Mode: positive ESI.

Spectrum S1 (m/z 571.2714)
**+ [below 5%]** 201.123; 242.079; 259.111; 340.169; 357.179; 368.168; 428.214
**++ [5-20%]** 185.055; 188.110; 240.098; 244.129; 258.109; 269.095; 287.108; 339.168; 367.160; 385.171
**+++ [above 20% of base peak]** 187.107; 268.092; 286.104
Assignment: C24H39N6O10+; most likely C24H38N6O10 as [M+H]+. No structure assigned. Elutes at 123 s.
Peak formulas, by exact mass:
  187.107: C8H15N2O3+

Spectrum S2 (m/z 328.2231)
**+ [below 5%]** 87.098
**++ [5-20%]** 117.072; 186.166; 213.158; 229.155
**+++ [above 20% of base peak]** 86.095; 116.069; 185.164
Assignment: Tentatively Leu-Val-Pro, CC(C)CC(N)C(=O)NC(C(=O)N1CCCC1C(=O)O)C(C)C or a related isomer (C16H29N3O4, [M+H]+). Class: Carboxylic acids and derivatives. Elutes at 124 s.
Peak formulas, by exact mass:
  86.095: C5H12N+
  116.069: C5H10NO2+
  185.164: C10H21N2O+
  213.158: C11H21N2O2+
Chance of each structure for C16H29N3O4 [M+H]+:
  10% Ile-Val-Pro, CCC(C)C(N)C(=O)NC(C(=O)N1CCCC1C(=O)O)C(C)C
  8% Val-Ile-Pro, CCC(C)C(NC(=O)C(N)C(C)C)C(=O)N1CCCC1C(=O)O
  6% Leu-Val-Pro, CC(C)CC(N)C(=O)NC(C(=O)N1CCCC1C(=O)O)C(C)C
  4% Val-Leu-Pro, CC(C)CC(NC(=O)C(N)C(C)C)C(=O)N1CCCC1C(=O)O
  72% not listed

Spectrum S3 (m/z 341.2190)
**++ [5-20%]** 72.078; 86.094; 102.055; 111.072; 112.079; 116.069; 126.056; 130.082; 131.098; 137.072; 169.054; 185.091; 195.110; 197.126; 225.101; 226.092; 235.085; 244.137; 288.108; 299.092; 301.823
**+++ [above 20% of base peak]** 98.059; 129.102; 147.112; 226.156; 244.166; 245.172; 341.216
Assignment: Tentatively prolylprolyllysine, NCCCCC(NC(=O)C1CCCN1C(=O)C1CCCN1)C(=O)O or a related isomer (C16H28N4O4, [M+H]+). Elutes at 129 s.
Peak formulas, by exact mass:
  98.059: C5H8NO+
  102.055: C4H8NO2+
  116.069: C5H10NO2+
  129.102: C6H13N2O+
  147.112: C6H15N2O2+
  185.091: C8H13N2O3+
  195.110: C10H15N2O2+
  197.126: C10H17N2O2+
  341.216: C16H29N4O4+ (precursor)
Chance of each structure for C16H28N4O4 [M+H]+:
  52% prolylprolyllysine, NCCCCC(NC(=O)C1CCCN1C(=O)C1CCCN1)C(=O)O
  48% not listed

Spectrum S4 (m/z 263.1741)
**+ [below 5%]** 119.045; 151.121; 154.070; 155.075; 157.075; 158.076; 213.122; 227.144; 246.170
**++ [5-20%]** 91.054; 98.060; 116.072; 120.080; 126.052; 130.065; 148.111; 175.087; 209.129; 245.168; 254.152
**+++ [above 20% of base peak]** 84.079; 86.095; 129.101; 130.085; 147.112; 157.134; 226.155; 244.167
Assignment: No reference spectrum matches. No confident formula. Fragments with one fitting formula: 148.111 C10H14N+, 130.065 C9H8N+, 120.080 C8H10N+, 91.054 C7H7+, 86.095 C5H12N+, 84.079 C5H10N+. Commonly read as 120.080 (phenylalanine immonium), 86.095 (leucine or isoleucine immonium), 84.079 (lysine or pipecolate immonium), though other structures fit. Elutes at 130 s.

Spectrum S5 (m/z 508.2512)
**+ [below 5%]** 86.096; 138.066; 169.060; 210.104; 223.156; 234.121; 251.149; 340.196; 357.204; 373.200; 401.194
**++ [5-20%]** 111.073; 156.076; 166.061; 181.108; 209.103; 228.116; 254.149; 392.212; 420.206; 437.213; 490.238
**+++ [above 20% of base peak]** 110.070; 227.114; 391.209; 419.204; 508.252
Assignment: C22H34N7O7+; most likely C22H33N7O7 as [M+H]+. No structure assigned. Elutes at 132 s.
Peak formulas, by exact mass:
  86.096: C5H12N+
  110.070: C5H8N3+
  156.076: C6H10N3O2+
  166.061: C7H8N3O2+
  181.108: C8H13N4O+
  254.149: C12H20N3O3+
  437.213: C19H29N6O6+ (C3H5NO lost)
  490.238: C22H32N7O6+ (H2O lost)
  508.252: C22H34N7O7+ (precursor)
Chance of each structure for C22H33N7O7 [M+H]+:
  12% CC(C)CC(NC(=O)CNC(=O)C1CCC(=O)N1)C(=O)NC(Cc1cnc[nH]1)C(=O)NC(C)C(=O)O (in silico)
  7% CCC(C)C(NC(=O)CNC(=O)C1CCC(=O)N1)C(=O)NC(Cc1cnc[nH]1)C(=O)NC(C)C(=O)O (in silico)
  81% not listed

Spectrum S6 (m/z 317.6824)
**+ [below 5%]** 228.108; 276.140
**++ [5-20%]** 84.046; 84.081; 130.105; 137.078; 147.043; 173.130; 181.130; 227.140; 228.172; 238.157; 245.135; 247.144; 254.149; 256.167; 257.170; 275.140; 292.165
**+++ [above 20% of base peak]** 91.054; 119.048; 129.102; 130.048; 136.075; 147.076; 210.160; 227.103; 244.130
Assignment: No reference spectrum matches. No confident formula. Fragments with one fitting formula: 91.054 C7H7+, 84.081 C5H10N+. Commonly read as 91.054 (benzyl or tropylium), though other structures fit. Elutes at 133 s.

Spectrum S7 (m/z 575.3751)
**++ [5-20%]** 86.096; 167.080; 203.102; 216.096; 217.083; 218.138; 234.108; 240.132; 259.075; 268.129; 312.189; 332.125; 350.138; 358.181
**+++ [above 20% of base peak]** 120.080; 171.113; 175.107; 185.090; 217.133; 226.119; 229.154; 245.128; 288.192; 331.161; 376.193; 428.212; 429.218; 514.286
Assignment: Ion formula probably C26H51N6O8+. Elutes at 134 s.
Peak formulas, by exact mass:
  86.096: C5H12N+
  120.080: C8H10N+
  167.080: C8H11N2O2+
  175.107: C7H15N2O3+
  185.090: C8H13N2O3+
  216.096: C8H14N3O4+
  217.133: C13H17N2O+
  229.154: C11H21N2O3+
  240.132: C11H18N3O3+
  245.128: C14H17N2O2+
  312.189: C15H26N3O4+
  331.161: C13H23N4O6+
  358.181: C17H28NO7+
  376.193: C17H30NO8+

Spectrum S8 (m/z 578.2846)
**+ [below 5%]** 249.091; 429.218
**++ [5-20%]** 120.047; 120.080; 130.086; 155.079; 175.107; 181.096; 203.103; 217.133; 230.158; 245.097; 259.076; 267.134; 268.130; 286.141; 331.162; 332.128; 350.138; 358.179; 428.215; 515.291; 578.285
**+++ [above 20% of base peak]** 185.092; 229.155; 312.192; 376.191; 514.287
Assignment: C24H44N5O9S+; most likely C24H43N5O9S as [M+H]+. No structure assigned. Elutes at 135 s.
Peak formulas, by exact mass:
  120.047: C4H10NOS+
  120.080: C8H10N+
  130.086: C6H12NO2+
  175.107: C7H15N2O3+
  181.096: C9H13N2O2+
  185.092: C8H13N2O3+
  203.103: C8H15N2O4+
  217.133: C13H17N2O+
  229.155: C11H21N2O3+
  249.091: C14H17O2S+
  331.162: C10H27N4O6S+
  350.138: C13H24N3O6S+
  578.285: C24H44N5O9S+ (precursor)

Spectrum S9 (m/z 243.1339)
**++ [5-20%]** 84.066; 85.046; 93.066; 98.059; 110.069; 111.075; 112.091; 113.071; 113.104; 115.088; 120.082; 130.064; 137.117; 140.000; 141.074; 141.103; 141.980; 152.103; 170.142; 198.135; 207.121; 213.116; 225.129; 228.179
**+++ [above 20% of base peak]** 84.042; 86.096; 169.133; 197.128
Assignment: C11H19N2O4+; most likely C11H18N2O4 as [M+H]+. No structure assigned. Class: Carboxylic acids and derivatives. Elutes at 135 s.
Peak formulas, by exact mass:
  86.096: C5H12N+
  93.066: C2H9N2O2+
  98.059: C5H8NO+
  113.071: C5H9N2O+
  130.064: C9H8N+
  169.133: C9H17N2O+ (C2H2O3 lost)
  197.128: C10H17N2O2+ (CH2O2 lost)
Chance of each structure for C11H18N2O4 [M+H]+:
  21% Pyroglutamylleucine, CC(C)CC(NC(=O)C1CCC(=O)N1)C(=O)O
  4% PyroglutamylIsoleucine, CCC(C)C(NC(=O)C1CCC(=O)N1)C(=O)O
  75% not listed

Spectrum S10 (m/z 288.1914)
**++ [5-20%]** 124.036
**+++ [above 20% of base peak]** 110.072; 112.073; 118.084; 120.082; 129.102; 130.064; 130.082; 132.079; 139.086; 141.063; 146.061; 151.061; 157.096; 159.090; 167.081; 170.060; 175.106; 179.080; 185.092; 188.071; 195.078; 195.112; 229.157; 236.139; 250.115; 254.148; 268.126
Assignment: C13H26N3O4+; most likely C13H25N3O4 as [M+H]+. No structure assigned. This scan alone may not settle the call. Elutes at 139 s.
Peak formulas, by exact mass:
  129.102: C6H13N2O+
  130.064: C9H8N+
  132.079: C9H10N+
  139.086: C7H11N2O+
  157.096: C7H13N2O2+
  159.090: C10H11N2+
  175.106: C7H15N2O3+
  195.112: C10H15N2O2+ (C3H11NO2 lost)
  236.139: C12H18N3O2+ (CH8O2 lost)
  254.148: C12H20N3O3+ (CH6O lost)
Chance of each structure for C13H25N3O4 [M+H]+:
  16% Leu-Gly-Val, CC(C)CC(N)C(=O)NCC(=O)NC(C(=O)O)C(C)C
  6% Ile-Gly-Val, CCC(C)C(N)C(=O)NCC(=O)NC(C(=O)O)C(C)C
  6% Gly-Ile-Val, CCC(C)C(NC(=O)CN)C(=O)NC(C(=O)O)C(C)C
  4% Gly-Leu-Val, CC(C)CC(NC(=O)CN)C(=O)NC(C(=O)O)C(C)C
  68% not listed

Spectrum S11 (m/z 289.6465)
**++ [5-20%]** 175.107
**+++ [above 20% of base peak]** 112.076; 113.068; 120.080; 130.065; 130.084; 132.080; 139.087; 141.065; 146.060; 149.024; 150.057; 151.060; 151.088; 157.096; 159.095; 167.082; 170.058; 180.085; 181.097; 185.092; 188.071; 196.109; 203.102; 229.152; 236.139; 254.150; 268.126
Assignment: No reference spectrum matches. No confident formula. Elutes at 140 s.

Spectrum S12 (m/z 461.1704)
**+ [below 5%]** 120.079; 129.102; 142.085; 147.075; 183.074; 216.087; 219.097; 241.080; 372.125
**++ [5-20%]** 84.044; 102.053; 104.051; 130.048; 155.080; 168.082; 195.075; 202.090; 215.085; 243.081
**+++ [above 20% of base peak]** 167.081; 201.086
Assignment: Ion formula probably C18H29N4O8S+. Elutes at 140 s.
Peak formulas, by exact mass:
  84.044: C4H6NO+
  104.051: C4H10NS+
  130.048: C5H8NO3+
  155.080: C7H11N2O2+
  167.081: C8H11N2O2+
  195.075: C9H11N2O3+
  201.086: C8H13N2O4+

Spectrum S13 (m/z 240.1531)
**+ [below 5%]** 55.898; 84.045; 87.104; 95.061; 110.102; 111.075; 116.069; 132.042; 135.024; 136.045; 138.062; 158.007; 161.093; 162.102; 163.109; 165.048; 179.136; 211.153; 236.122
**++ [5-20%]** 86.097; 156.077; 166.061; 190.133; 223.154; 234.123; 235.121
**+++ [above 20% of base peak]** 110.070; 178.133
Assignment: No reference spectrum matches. Tentative formulas, best first: C12H22N3S+, score 0.12. Fragments with one fitting formula: 86.097 C5H12N+. Elutes at 140 s.

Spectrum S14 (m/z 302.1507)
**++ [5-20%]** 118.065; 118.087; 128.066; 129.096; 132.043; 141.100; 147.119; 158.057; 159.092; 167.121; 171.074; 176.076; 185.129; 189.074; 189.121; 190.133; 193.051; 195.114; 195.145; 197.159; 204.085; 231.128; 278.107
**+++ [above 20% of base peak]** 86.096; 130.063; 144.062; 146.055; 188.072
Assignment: Ion formula probably C16H20N3O3+. This scan alone may not settle the call. Elutes at 140 s.

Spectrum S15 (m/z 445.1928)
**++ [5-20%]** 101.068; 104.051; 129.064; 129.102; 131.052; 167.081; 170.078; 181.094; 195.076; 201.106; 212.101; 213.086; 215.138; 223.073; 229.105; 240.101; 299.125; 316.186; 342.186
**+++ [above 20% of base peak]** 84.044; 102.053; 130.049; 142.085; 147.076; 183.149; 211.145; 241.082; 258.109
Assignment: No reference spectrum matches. No confident formula. Fragments with one fitting formula: 102.053 C4H8NO2+, 84.044 C4H6NO+. Commonly read as 84.044 (glutamate or glutamine fragment), though other structures fit. Elutes at 143 s.

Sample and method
Species: Staphylococcus aureus
Mass spectrometer: impact
Strain: D592
Medium: CA-MHB
Time: 3.75 h
Method: positive polarity, MS2
Title: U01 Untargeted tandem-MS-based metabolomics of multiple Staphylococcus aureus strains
